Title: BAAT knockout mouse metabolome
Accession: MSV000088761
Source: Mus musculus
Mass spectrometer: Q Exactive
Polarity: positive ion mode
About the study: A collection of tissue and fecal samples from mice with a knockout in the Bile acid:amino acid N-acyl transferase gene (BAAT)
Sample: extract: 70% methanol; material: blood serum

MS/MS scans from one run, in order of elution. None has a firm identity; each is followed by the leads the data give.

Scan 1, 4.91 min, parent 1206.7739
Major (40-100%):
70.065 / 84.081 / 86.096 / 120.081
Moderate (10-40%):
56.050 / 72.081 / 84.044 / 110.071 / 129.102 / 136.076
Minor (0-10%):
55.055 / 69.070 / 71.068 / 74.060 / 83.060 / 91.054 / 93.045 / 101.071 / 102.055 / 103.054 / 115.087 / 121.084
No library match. No formula scored well. Fragments with one fitting formula: 136.076 C8H10NO+, 129.102 C6H13N2O+, 110.071 C5H8N3+, 103.054 C8H7+, 102.055 C4H8NO2+, 101.071 C4H9N2O+, 91.054 C7H7+, 86.096 C5H12N+, 84.081 C5H10N+, 84.044 C4H6NO+, 83.060 C4H7N2+, 74.060 C3H8NO+, 72.081 C4H10N+, 70.065 C4H8N+, 56.050 C3H6N+, 55.055 C4H7+. Often a marker: 136.076 (tyrosine immonium), 110.071 (histidine immonium), 86.096 (leucine or isoleucine immonium); isomers are possible.

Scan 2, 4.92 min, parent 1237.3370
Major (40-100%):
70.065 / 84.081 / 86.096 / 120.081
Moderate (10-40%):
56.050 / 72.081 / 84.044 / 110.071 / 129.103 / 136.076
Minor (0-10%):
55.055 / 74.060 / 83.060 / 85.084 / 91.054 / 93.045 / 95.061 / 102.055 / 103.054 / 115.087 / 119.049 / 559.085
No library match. No formula scored well. Fragments with one fitting formula: 136.076 C8H10NO+, 129.103 C6H13N2O+, 110.071 C5H8N3+, 103.054 C8H7+, 102.055 C4H8NO2+, 93.045 C5H5N2+, 91.054 C7H7+, 86.096 C5H12N+, 84.081 C5H10N+, 84.044 C4H6NO+, 83.060 C4H7N2+, 72.081 C4H10N+, 70.065 C4H8N+, 56.050 C3H6N+, 55.055 C4H7+. Often a marker: 136.076 (tyrosine immonium), 110.071 (histidine immonium), 86.096 (leucine or isoleucine immonium); isomers are possible.

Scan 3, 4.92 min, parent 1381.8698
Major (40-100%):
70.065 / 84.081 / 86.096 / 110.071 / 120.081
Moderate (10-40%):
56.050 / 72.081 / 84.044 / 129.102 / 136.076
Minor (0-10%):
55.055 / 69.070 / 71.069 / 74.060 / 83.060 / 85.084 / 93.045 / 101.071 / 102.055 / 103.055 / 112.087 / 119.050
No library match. No formula scored well. Fragments with one fitting formula: 136.076 C8H10NO+, 129.102 C6H13N2O+, 110.071 C5H8N3+, 103.055 C8H7+, 102.055 C4H8NO2+, 101.071 C4H9N2O+, 93.045 C5H5N2+, 86.096 C5H12N+, 84.081 C5H10N+, 84.044 C4H6NO+, 83.060 C4H7N2+, 72.081 C4H10N+, 70.065 C4H8N+, 56.050 C3H6N+, 55.055 C4H7+. Often a marker: 136.076 (tyrosine immonium), 110.071 (histidine immonium), 86.096 (leucine or isoleucine immonium); isomers are possible.

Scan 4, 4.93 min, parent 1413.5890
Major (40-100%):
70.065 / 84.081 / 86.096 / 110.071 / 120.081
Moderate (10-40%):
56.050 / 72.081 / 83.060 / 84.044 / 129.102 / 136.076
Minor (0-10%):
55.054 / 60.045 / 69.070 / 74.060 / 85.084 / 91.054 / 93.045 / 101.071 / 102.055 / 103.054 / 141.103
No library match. No formula scored well. Fragments with one fitting formula: 141.103 C7H13N2O+, 136.076 C8H10NO+, 129.102 C6H13N2O+, 110.071 C5H8N3+, 103.054 C8H7+, 102.055 C4H8NO2+, 101.071 C4H9N2O+, 93.045 C5H5N2+, 91.054 C7H7+, 86.096 C5H12N+, 84.081 C5H10N+, 84.044 C4H6NO+, 83.060 C4H7N2+, 74.060 C3H8NO+, 72.081 C4H10N+, 70.065 C4H8N+, 56.050 C3H6N+, 55.054 C4H7+. Often a marker: 110.071 (histidine immonium), 86.096 (leucine or isoleucine immonium), 84.081 (lysine or pipecolate immonium); isomers are possible.

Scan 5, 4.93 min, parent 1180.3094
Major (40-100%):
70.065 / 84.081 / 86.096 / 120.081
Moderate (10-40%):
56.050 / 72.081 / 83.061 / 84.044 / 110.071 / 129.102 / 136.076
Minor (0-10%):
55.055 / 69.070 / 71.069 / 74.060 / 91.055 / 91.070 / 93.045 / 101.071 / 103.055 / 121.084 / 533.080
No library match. No formula scored well. Fragments with one fitting formula: 129.102 C6H13N2O+, 110.071 C5H8N3+, 93.045 C5H5N2+, 91.055 C7H7+, 86.096 C5H12N+, 84.081 C5H10N+, 84.044 C4H6NO+, 83.061 C4H7N2+, 74.060 C3H8NO+, 72.081 C4H10N+, 70.065 C4H8N+, 69.070 C5H9+, 56.050 C3H6N+, 55.055 C4H7+. Often a marker: 110.071 (histidine immonium), 86.096 (leucine or isoleucine immonium), 84.081 (lysine or pipecolate immonium); isomers are possible.

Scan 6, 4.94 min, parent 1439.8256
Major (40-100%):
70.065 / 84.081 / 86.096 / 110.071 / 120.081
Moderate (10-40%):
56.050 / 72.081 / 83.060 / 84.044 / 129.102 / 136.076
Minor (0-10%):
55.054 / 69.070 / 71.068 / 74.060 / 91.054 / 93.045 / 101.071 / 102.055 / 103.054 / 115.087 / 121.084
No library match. No formula scored well. Fragments with one fitting formula: 136.076 C8H10NO+, 129.102 C6H13N2O+, 110.071 C5H8N3+, 103.054 C8H7+, 102.055 C4H8NO2+, 101.071 C4H9N2O+, 93.045 C5H5N2+, 91.054 C7H7+, 86.096 C5H12N+, 84.081 C5H10N+, 84.044 C4H6NO+, 83.060 C4H7N2+, 74.060 C3H8NO+, 72.081 C4H10N+, 70.065 C4H8N+, 56.050 C3H6N+, 55.054 C4H7+. Often a marker: 136.076 (tyrosine immonium), 110.071 (histidine immonium), 86.096 (leucine or isoleucine immonium); isomers are possible.

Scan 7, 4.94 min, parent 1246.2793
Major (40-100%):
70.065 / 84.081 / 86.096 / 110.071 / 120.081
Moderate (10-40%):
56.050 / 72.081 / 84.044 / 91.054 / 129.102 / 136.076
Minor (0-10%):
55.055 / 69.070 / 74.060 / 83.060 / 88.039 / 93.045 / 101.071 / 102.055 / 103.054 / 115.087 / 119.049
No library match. No formula scored well. Fragments with one fitting formula: 136.076 C8H10NO+, 129.102 C6H13N2O+, 110.071 C5H8N3+, 103.054 C8H7+, 102.055 C4H8NO2+, 101.071 C4H9N2O+, 93.045 C5H5N2+, 91.054 C7H7+, 86.096 C5H12N+, 84.081 C5H10N+, 84.044 C4H6NO+, 83.060 C4H7N2+, 72.081 C4H10N+, 70.065 C4H8N+, 69.070 C5H9+, 56.050 C3H6N+, 55.055 C4H7+. Often a marker: 136.076 (tyrosine immonium), 110.071 (histidine immonium), 86.096 (leucine or isoleucine immonium); isomers are possible.

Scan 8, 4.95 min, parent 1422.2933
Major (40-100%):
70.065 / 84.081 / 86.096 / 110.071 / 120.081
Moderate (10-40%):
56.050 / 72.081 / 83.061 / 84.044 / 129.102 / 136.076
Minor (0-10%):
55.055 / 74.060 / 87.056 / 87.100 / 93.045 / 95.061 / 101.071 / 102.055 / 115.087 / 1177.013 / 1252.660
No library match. No formula scored well. Fragments with one fitting formula: 136.076 C8H10NO+, 129.102 C6H13N2O+, 115.087 C5H11N2O+, 110.071 C5H8N3+, 102.055 C4H8NO2+, 86.096 C5H12N+, 84.081 C5H10N+, 84.044 C4H6NO+, 83.061 C4H7N2+, 72.081 C4H10N+, 70.065 C4H8N+, 56.050 C3H6N+, 55.055 C4H7+. Often a marker: 136.076 (tyrosine immonium), 110.071 (histidine immonium), 86.096 (leucine or isoleucine immonium); isomers are possible.

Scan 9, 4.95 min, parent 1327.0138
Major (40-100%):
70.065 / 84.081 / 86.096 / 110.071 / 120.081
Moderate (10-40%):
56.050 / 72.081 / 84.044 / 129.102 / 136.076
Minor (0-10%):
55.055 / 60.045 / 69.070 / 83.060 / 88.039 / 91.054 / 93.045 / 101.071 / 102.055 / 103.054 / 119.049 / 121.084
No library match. No formula scored well. Fragments with one fitting formula: 136.076 C8H10NO+, 129.102 C6H13N2O+, 110.071 C5H8N3+, 103.054 C8H7+, 102.055 C4H8NO2+, 101.071 C4H9N2O+, 93.045 C5H5N2+, 91.054 C7H7+, 86.096 C5H12N+, 84.081 C5H10N+, 84.044 C4H6NO+, 83.060 C4H7N2+, 72.081 C4H10N+, 70.065 C4H8N+, 56.050 C3H6N+, 55.055 C4H7+. Often a marker: 136.076 (tyrosine immonium), 110.071 (histidine immonium), 86.096 (leucine or isoleucine immonium); isomers are possible.

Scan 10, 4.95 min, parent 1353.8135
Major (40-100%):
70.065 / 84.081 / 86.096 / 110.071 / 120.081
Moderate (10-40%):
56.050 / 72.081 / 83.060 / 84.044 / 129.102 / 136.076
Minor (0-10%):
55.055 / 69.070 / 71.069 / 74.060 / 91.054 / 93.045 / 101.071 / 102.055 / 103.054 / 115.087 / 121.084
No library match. No formula scored well. Fragments with one fitting formula: 136.076 C8H10NO+, 129.102 C6H13N2O+, 110.071 C5H8N3+, 103.054 C8H7+, 102.055 C4H8NO2+, 101.071 C4H9N2O+, 93.045 C5H5N2+, 91.054 C7H7+, 86.096 C5H12N+, 84.081 C5H10N+, 84.044 C4H6NO+, 83.060 C4H7N2+, 72.081 C4H10N+, 70.065 C4H8N+, 69.070 C5H9+, 56.050 C3H6N+, 55.055 C4H7+. Often a marker: 136.076 (tyrosine immonium), 110.071 (histidine immonium), 86.096 (leucine or isoleucine immonium); isomers are possible.

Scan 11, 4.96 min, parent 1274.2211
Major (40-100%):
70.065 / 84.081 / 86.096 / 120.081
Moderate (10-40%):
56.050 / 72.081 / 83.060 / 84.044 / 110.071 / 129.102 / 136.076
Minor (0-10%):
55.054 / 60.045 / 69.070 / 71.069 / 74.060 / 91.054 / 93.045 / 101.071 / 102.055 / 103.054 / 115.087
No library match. No formula scored well. Fragments with one fitting formula: 136.076 C8H10NO+, 129.102 C6H13N2O+, 115.087 C5H11N2O+, 110.071 C5H8N3+, 103.054 C8H7+, 102.055 C4H8NO2+, 101.071 C4H9N2O+, 93.045 C5H5N2+, 91.054 C7H7+, 86.096 C5H12N+, 84.081 C5H10N+, 84.044 C4H6NO+, 83.060 C4H7N2+, 74.060 C3H8NO+, 72.081 C4H10N+, 70.065 C4H8N+, 56.050 C3H6N+, 55.054 C4H7+. Often a marker: 136.076 (tyrosine immonium), 110.071 (histidine immonium), 86.096 (leucine or isoleucine immonium); isomers are possible.

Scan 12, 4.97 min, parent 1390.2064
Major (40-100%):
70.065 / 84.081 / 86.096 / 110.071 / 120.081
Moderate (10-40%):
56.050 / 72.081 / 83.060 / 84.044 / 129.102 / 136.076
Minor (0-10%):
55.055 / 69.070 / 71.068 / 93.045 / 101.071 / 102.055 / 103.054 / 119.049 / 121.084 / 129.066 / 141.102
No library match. No formula scored well. Fragments with one fitting formula: 136.076 C8H10NO+, 129.102 C6H13N2O+, 110.071 C5H8N3+, 103.054 C8H7+, 102.055 C4H8NO2+, 101.071 C4H9N2O+, 93.045 C5H5N2+, 86.096 C5H12N+, 84.081 C5H10N+, 84.044 C4H6NO+, 83.060 C4H7N2+, 72.081 C4H10N+, 70.065 C4H8N+, 56.050 C3H6N+, 55.055 C4H7+. Often a marker: 136.076 (tyrosine immonium), 110.071 (histidine immonium), 86.096 (leucine or isoleucine immonium); isomers are possible.

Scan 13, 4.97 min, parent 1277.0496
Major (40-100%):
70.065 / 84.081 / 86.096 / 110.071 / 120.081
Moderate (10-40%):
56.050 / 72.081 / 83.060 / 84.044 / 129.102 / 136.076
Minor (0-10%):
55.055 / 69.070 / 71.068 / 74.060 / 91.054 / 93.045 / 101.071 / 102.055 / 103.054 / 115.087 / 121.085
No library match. No formula scored well. Fragments with one fitting formula: 136.076 C8H10NO+, 129.102 C6H13N2O+, 110.071 C5H8N3+, 103.054 C8H7+, 102.055 C4H8NO2+, 101.071 C4H9N2O+, 93.045 C5H5N2+, 91.054 C7H7+, 86.096 C5H12N+, 84.081 C5H10N+, 84.044 C4H6NO+, 83.060 C4H7N2+, 74.060 C3H8NO+, 72.081 C4H10N+, 70.065 C4H8N+, 69.070 C5H9+, 56.050 C3H6N+, 55.055 C4H7+. Often a marker: 136.076 (tyrosine immonium), 110.071 (histidine immonium), 86.096 (leucine or isoleucine immonium); isomers are possible.

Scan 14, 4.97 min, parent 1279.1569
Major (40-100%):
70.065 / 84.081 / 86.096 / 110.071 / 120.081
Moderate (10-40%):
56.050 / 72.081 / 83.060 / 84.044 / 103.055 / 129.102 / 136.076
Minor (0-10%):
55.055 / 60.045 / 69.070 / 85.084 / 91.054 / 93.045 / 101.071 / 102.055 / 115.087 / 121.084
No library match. No formula scored well. Fragments with one fitting formula: 136.076 C8H10NO+, 129.102 C6H13N2O+, 115.087 C5H11N2O+, 110.071 C5H8N3+, 103.055 C8H7+, 102.055 C4H8NO2+, 101.071 C4H9N2O+, 93.045 C5H5N2+, 91.054 C7H7+, 86.096 C5H12N+, 84.081 C5H10N+, 84.044 C4H6NO+, 83.060 C4H7N2+, 72.081 C4H10N+, 70.065 C4H8N+, 69.070 C5H9+, 60.045 C2H6NO+, 56.050 C3H6N+, 55.055 C4H7+. Often a marker: 136.076 (tyrosine immonium), 110.071 (histidine immonium), 86.096 (leucine or isoleucine immonium); isomers are possible.

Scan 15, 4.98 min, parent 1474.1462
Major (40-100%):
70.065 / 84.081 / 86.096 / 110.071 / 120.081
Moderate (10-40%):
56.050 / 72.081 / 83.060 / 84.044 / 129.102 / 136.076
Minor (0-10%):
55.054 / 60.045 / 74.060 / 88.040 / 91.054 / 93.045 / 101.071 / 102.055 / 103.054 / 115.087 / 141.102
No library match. No formula scored well. Fragments with one fitting formula: 136.076 C8H10NO+, 129.102 C6H13N2O+, 110.071 C5H8N3+, 101.071 C4H9N2O+, 93.045 C5H5N2+, 91.054 C7H7+, 86.096 C5H12N+, 84.081 C5H10N+, 84.044 C4H6NO+, 83.060 C4H7N2+, 72.081 C4H10N+, 70.065 C4H8N+, 56.050 C3H6N+, 55.054 C4H7+. Often a marker: 110.071 (histidine immonium), 86.096 (leucine or isoleucine immonium), 84.081 (lysine or pipecolate immonium); isomers are possible.

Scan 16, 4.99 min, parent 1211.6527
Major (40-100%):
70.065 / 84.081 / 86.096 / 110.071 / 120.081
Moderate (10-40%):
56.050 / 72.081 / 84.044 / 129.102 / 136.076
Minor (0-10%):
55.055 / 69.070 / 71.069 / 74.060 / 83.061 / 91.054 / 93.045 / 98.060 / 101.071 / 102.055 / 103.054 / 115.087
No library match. No formula scored well. Fragments with one fitting formula: 136.076 C8H10NO+, 129.102 C6H13N2O+, 110.071 C5H8N3+, 103.054 C8H7+, 102.055 C4H8NO2+, 101.071 C4H9N2O+, 93.045 C5H5N2+, 91.054 C7H7+, 86.096 C5H12N+, 84.081 C5H10N+, 84.044 C4H6NO+, 83.061 C4H7N2+, 74.060 C3H8NO+, 72.081 C4H10N+, 70.065 C4H8N+, 69.070 C5H9+, 56.050 C3H6N+, 55.055 C4H7+. Often a marker: 136.076 (tyrosine immonium), 110.071 (histidine immonium), 86.096 (leucine or isoleucine immonium); isomers are possible.

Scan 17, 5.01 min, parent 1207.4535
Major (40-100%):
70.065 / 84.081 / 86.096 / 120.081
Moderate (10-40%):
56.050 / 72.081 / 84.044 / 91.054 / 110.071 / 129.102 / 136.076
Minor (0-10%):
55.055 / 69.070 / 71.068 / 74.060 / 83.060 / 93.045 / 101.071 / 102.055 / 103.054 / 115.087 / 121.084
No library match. No formula scored well. Fragments with one fitting formula: 136.076 C8H10NO+, 129.102 C6H13N2O+, 110.071 C5H8N3+, 103.054 C8H7+, 102.055 C4H8NO2+, 101.071 C4H9N2O+, 93.045 C5H5N2+, 91.054 C7H7+, 86.096 C5H12N+, 84.081 C5H10N+, 84.044 C4H6NO+, 83.060 C4H7N2+, 74.060 C3H8NO+, 72.081 C4H10N+, 70.065 C4H8N+, 69.070 C5H9+, 56.050 C3H6N+, 55.055 C4H7+. Often a marker: 110.071 (histidine immonium), 86.096 (leucine or isoleucine immonium), 84.081 (lysine or pipecolate immonium); isomers are possible.

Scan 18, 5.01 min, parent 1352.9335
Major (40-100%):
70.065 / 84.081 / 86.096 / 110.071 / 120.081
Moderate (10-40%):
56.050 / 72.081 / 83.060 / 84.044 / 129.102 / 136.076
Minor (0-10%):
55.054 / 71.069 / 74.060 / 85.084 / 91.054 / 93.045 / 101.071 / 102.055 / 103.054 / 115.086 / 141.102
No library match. No formula scored well. Fragments with one fitting formula: 136.076 C8H10NO+, 129.102 C6H13N2O+, 115.086 C5H11N2O+, 110.071 C5H8N3+, 103.054 C8H7+, 102.055 C4H8NO2+, 91.054 C7H7+, 86.096 C5H12N+, 84.081 C5H10N+, 84.044 C4H6NO+, 83.060 C4H7N2+, 72.081 C4H10N+, 70.065 C4H8N+, 56.050 C3H6N+, 55.054 C4H7+. Often a marker: 136.076 (tyrosine immonium), 110.071 (histidine immonium), 86.096 (leucine or isoleucine immonium); isomers are possible.

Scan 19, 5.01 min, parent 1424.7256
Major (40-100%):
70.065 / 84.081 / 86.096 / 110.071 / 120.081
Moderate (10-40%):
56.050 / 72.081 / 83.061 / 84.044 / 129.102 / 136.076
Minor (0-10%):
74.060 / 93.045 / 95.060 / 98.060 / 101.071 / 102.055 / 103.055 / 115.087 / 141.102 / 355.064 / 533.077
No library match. No formula scored well. Fragments with one fitting formula: 136.076 C8H10NO+, 129.102 C6H13N2O+, 110.071 C5H8N3+, 103.055 C8H7+, 102.055 C4H8NO2+, 101.071 C4H9N2O+, 93.045 C5H5N2+, 86.096 C5H12N+, 84.081 C5H10N+, 84.044 C4H6NO+, 83.061 C4H7N2+, 72.081 C4H10N+, 70.065 C4H8N+, 56.050 C3H6N+. Often a marker: 110.071 (histidine immonium), 86.096 (leucine or isoleucine immonium), 84.081 (lysine or pipecolate immonium); isomers are possible.

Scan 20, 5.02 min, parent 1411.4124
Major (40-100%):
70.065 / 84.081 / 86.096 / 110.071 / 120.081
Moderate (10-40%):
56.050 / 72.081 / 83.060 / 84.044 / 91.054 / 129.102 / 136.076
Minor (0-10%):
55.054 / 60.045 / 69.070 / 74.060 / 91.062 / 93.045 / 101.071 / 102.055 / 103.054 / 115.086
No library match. No formula scored well. Fragments with one fitting formula: 136.076 C8H10NO+, 129.102 C6H13N2O+, 110.071 C5H8N3+, 103.054 C8H7+, 102.055 C4H8NO2+, 101.071 C4H9N2O+, 93.045 C5H5N2+, 91.054 C7H7+, 86.096 C5H12N+, 84.081 C5H10N+, 84.044 C4H6NO+, 83.060 C4H7N2+, 72.081 C4H10N+, 70.065 C4H8N+, 60.045 C2H6NO+, 56.050 C3H6N+, 55.054 C4H7+. Often a marker: 136.076 (tyrosine immonium), 110.071 (histidine immonium), 86.096 (leucine or isoleucine immonium); isomers are possible.

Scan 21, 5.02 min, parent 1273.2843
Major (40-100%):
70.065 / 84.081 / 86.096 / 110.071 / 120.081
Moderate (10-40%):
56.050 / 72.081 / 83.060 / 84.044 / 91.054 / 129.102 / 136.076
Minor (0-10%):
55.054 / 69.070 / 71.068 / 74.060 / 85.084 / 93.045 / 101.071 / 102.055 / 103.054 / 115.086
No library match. No formula scored well. Fragments with one fitting formula: 136.076 C8H10NO+, 129.102 C6H13N2O+, 110.071 C5H8N3+, 103.054 C8H7+, 102.055 C4H8NO2+, 101.071 C4H9N2O+, 93.045 C5H5N2+, 91.054 C7H7+, 86.096 C5H12N+, 84.081 C5H10N+, 84.044 C4H6NO+, 83.060 C4H7N2+, 72.081 C4H10N+, 70.065 C4H8N+, 69.070 C5H9+, 56.050 C3H6N+, 55.054 C4H7+. Often a marker: 136.076 (tyrosine immonium), 110.071 (histidine immonium), 86.096 (leucine or isoleucine immonium); isomers are possible.

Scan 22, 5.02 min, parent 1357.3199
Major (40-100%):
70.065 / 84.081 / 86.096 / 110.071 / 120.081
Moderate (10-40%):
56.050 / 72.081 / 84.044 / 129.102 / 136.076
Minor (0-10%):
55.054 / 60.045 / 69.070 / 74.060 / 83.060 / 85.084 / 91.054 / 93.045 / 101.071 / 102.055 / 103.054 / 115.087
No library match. No formula scored well. Fragments with one fitting formula: 136.076 C8H10NO+, 129.102 C6H13N2O+, 115.087 C5H11N2O+, 110.071 C5H8N3+, 103.054 C8H7+, 102.055 C4H8NO2+, 101.071 C4H9N2O+, 93.045 C5H5N2+, 91.054 C7H7+, 86.096 C5H12N+, 84.081 C5H10N+, 84.044 C4H6NO+, 83.060 C4H7N2+, 74.060 C3H8NO+, 72.081 C4H10N+, 70.065 C4H8N+, 69.070 C5H9+, 60.045 C2H6NO+, 56.050 C3H6N+, 55.054 C4H7+. Often a marker: 136.076 (tyrosine immonium), 110.071 (histidine immonium), 86.096 (leucine or isoleucine immonium); isomers are possible.
